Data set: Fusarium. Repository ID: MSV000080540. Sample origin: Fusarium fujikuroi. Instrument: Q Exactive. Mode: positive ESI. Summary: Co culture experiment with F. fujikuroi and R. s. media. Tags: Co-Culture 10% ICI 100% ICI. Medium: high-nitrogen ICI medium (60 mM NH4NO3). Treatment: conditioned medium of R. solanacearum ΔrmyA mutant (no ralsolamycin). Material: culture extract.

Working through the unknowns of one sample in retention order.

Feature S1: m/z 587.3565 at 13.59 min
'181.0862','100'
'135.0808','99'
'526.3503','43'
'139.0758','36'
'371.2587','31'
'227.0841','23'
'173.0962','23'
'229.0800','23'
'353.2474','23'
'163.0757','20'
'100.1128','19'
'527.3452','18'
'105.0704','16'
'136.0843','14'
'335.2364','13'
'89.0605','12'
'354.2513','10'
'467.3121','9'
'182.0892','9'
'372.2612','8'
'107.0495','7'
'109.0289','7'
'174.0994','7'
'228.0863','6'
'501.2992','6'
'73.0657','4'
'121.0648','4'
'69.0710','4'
Fragments with one fitting formula: 105.0704 C8H9+, 100.1128 C6H14N+, 89.0605 C4H9O2+.

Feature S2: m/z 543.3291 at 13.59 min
'543.3304','100' "C30H48NaO7+ precursor"
'485.3232','40' "C28H46NaO5+ (loss of C2H2O2)"
'483.3080','36' "C28H44NaO5+ (loss of C2H4O2)"
'428.3237','14'
'484.3115','10'
'105.0705','7' "C8H9+"
'429.3272','6'
'356.2663','6'
'338.2561','6'
'86.0609','4'
'115.0757','4' "C6H11O2+"
'100.1129','3'
'429.2613','3' "C24H38NaO5+ (loss of C6H10O2)"
'337.2528','2'
'355.2635','2'
'135.0812','2' "C9H11O+"
'427.3204','2'
'73.0659','2'
'89.0608','2'
'488.3443','1'
'320.2462','1'
'339.2599','1'
'470.2871','1'
'524.3346','1'
'101.0608','1'
'357.2695','1'
Tentative composition C30H48NaO7+.

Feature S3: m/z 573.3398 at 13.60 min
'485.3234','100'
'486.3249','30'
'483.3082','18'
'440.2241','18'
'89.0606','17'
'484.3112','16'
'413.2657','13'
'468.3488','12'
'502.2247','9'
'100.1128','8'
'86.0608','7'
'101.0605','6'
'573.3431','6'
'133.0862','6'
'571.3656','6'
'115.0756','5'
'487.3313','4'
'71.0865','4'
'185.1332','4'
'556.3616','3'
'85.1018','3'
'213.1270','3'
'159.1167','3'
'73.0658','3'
Fragments with one fitting formula: 101.0605 C5H9O2+, 100.1128 C6H14N+, 89.0606 C4H9O2+, 86.0608 C4H8NO+.

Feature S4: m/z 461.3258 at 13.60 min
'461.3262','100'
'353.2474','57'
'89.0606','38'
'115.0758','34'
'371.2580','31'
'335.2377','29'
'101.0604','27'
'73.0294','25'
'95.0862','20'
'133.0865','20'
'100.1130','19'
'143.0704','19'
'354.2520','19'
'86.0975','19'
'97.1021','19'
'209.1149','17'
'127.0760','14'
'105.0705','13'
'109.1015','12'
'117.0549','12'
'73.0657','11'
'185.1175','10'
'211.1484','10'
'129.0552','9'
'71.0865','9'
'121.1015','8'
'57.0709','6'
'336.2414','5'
Fragments with one fitting formula: 121.1015 C9H13+, 117.0549 C5H9O3+, 109.1015 C8H13+, 105.0705 C8H9+, 101.0604 C5H9O2+, 100.1130 C6H14N+, 97.1021 C7H13+, 95.0862 C7H11+, 89.0606 C4H9O2+, 86.0975 C5H12N+, 73.0657 C4H9O+, 73.0294 C3H5O2+, 71.0865 C5H11+, 57.0709 C4H9+.

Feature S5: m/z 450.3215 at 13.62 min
'355.2631','100' "C24H35O2+ (loss of C2H9NO3)"
'309.2578','40' "C23H33+ (loss of C3H11NO5)"
'337.2525','36' "C24H33O+ (loss of C2H11NO4)"
'356.2662','33'
'105.0706','16' "C8H9+"
'245.1538','16' "C16H21O2+"
'74.0974','15'
'338.2561','11'
'115.0757','10' "C6H11O2+"
'310.2613','9'
'101.0604','8' "C5H9O2+"
'71.0865','7' "C5H11+"
'89.0606','7'
'171.1023','6' "C9H15O3+"
'357.2709','6'
'125.0963','5' "C8H13O+"
'227.1431','5' "C16H19O+"
'319.2436','5' "C24H31+ (loss of C2H13NO5)"
'373.2728','5' "C24H37O3+ (loss of C2H7NO2)"
'215.1796','4' "C16H23+"
'100.1128','4'
'145.1013','4'
'73.0657','4'
'246.1567','3'
'399.2892','3'
'57.0709','3'
'415.2838','3'
[M+NH4]+ of C26H40O5; best candidate, uncertain: CC(=O)OC1CCC2(C)C(CCC3C2CC(=O)C2(C)C(C(C)CCC(=O)O)CCC32)C1.
Possible structures for C26H40O5 [M+NH4]+ (probability): CC(=O)OC1CCC2(C)C(CCC3C2CC(=O)C2(C)C(C(C)CCC(=O)O)CCC32)C1 0.54; CC(=O)OC1CCC2(C)C(CC(=O)C3C2CCC2(C)C(C(C)CCC(=O)O)CCC32)C1 0.03; other 0.43

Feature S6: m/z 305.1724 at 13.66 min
'245.1515','100' "C14H22NaO2+ (loss of C2H4O2)"
'129.0914','79' "C7H13O2+ (loss of C9H13NaO2)"
'97.1021','75' "C7H13+"
'111.1173','69' "C8H15+ (loss of C8H11NaO4)"
'178.0868','51'
'105.0705','50' "C8H9+"
'69.0710','45' "C5H9+"
'71.0866','34' "C5H11+"
'101.0603','29' "C5H9O2+"
'83.0113','28' "C2H4NaO2+"
'83.0864','26' "C6H11+"
'129.0554','24' "C6H9O3+ (loss of C10H17NaO)"
'57.0710','23' "C4H9+"
'111.0810','22' "C7H11O+ (loss of C9H15NaO3)"
'113.0604','22' "C6H9O2+ (loss of C10H17NaO2)"
'145.0499','22' "C6H9O4+ (loss of C10H17Na)"
'111.0445','21' "C6H7O2+ (loss of C10H19NaO2)"
'89.0604','20'
'55.0552','18' "C4H7+"
'113.0964','18' "C7H13O+ (loss of C9H13NaO3)"
'99.0447','17' "C5H7O2+"
'246.1545','16'
'115.0393','15' "C5H7O3+ (loss of C11H19NaO)"
'95.0863','14' "C7H11+"
'143.0706','13'
'139.0757','13' "C8H11O2+ (loss of C8H15NaO2)"
'305.1733','13' "C16H26NaO4+ precursor"
'73.0657','12' "C4H9O+"
Likely formula C16H26O4 ([M+Na]+, ion C16H26NaO4+). This ion alone may not settle the call.

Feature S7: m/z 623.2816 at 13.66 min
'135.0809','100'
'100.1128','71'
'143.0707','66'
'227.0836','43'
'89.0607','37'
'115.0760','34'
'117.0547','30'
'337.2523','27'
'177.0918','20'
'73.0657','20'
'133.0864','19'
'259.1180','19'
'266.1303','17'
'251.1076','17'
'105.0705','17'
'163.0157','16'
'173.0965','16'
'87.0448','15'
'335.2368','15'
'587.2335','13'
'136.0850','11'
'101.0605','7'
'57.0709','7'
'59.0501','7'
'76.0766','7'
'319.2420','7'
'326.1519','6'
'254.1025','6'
Fragments with one fitting formula: 117.0547 C5H9O3+, 105.0705 C8H9+, 101.0605 C5H9O2+, 100.1128 C6H14N+, 89.0607 C4H9O2+, 87.0448 C4H7O2+, 76.0766 C3H10NO+, 73.0657 C4H9O+, 59.0501 C3H7O+, 57.0709 C4H9+.

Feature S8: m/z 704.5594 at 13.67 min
'313.2738','100' "C19H37O3+"
'100.1128','41' "C6H14N+"
'71.0867','38' "C5H11+"
'83.0863','32' "C6H11+"
'57.0711','31' "C4H9+"
'339.2904','31' "C21H39O3+"
'95.0867','28' "C7H11+"
'85.1019','24' "C6H13+"
'314.2780','24'
'69.0709','23' "C5H9+"
'97.1020','22' "C7H13+"
'81.0706','19' "C6H9+"
'340.2928','19'
'590.3427','17'
'67.0552','16' "C5H7+"
'109.1017','13' "C8H13+"
'115.0757','9' "C6H11O2+"
'135.1175','8' "C10H15+"
'392.2922','8' "C20H43NO4P+"
'556.3386','7'
'294.3164','7' "C20H40N+"
'121.1014','7' "C9H13+"
'111.1174','6' "C8H15+"
'93.0706','6' "C7H9+"
'616.3624','6'
'57.0346','6' "C3H5O+"
'123.1174','6' "C9H15+"
'574.3489','6'
Probably PE O-34:1, C39H78NO7P, as [M+H]+.
